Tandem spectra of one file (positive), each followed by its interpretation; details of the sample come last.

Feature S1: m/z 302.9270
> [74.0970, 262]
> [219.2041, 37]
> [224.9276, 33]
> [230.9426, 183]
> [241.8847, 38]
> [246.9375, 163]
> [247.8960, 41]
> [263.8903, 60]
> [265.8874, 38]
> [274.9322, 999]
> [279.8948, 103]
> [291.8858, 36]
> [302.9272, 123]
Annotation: Likely inorganic or metal-containing ion. Estimated probability 0.80. Elutes at 0.6 min.

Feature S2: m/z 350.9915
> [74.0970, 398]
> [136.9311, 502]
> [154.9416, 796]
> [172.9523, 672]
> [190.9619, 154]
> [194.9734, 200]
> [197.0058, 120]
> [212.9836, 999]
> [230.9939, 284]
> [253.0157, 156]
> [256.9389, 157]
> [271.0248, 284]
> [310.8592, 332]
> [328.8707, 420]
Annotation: Likely inorganic or metal-containing ion. Estimated probability 0.80. Elutes at 0.6 min.

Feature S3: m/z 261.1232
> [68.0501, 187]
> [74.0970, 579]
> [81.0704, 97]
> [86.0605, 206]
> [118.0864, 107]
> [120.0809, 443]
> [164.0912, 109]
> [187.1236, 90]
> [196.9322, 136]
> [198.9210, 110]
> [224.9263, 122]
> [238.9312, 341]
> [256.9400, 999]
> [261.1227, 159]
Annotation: Likely formula C14H16N2O3 ([M+H]+, ion C14H17N2O3+). Some main peaks are unassigned, so the spectrum may be mixed. Elutes at 0.6 min.

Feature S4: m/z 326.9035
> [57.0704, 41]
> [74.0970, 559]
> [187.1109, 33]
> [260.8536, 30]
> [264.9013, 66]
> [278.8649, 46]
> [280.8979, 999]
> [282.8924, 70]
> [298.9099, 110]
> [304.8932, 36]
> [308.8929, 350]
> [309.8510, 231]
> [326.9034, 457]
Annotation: Likely inorganic or metal-containing ion. Estimated probability 0.80. Elutes at 0.6 min.

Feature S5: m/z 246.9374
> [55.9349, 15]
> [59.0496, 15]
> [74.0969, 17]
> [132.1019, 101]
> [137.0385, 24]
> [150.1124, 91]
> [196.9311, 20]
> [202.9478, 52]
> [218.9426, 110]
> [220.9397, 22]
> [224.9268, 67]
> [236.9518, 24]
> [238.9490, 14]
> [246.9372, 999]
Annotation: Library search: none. Formula: undetermined. Mass differences fit CO to 218.9426, CO2 to 202.9478. Elutes at 0.6 min.

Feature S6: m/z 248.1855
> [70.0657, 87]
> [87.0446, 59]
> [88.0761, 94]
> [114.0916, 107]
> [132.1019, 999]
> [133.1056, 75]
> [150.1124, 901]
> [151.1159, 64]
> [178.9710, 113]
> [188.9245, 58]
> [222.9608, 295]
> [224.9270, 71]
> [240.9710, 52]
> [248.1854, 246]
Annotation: Likely formula C12H25NO4 ([M+H]+, ion C12H26NO4+). Estimated probability 0.84. Elutes at 0.6 min.
Fragment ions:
70.0657 = C4H8N+ (loss of C8H18O4)
87.0446 = C4H7O2+ (loss of C8H19NO2)
88.0761 = C4H10NO+ (loss of C8H16O3)
114.0916 = C6H12NO+ (loss of C6H14O3)
132.1019 = C6H14NO2+ (loss of C6H12O2)
150.1124 = C6H16NO3+ (loss of C6H10O)
248.1854 = C12H26NO4+ precursor

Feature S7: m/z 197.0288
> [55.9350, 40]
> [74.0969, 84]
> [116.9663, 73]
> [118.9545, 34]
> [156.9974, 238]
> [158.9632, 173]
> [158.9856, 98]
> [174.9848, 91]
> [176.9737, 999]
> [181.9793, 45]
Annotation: Likely inorganic or metal-containing ion. Estimated probability 0.80. Elutes at 0.6 min.

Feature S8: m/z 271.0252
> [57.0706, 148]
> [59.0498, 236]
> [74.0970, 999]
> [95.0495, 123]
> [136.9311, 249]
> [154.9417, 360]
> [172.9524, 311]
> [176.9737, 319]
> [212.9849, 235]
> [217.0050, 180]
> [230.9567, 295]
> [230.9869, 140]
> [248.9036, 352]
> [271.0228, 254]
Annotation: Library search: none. Formula: undetermined. Elutes at 0.6 min.

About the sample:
Source given for the study: environmental samples
Acquired on: Q Exactive HF
Study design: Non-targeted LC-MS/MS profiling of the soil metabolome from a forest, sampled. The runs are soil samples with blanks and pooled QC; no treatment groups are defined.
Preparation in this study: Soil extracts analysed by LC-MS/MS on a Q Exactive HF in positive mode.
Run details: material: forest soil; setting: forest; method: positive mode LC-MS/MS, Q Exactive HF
Project: Tuebingen Forest Soil Meta-Metabolome
Keywords: Soil, Meta-Metabolome
Accession: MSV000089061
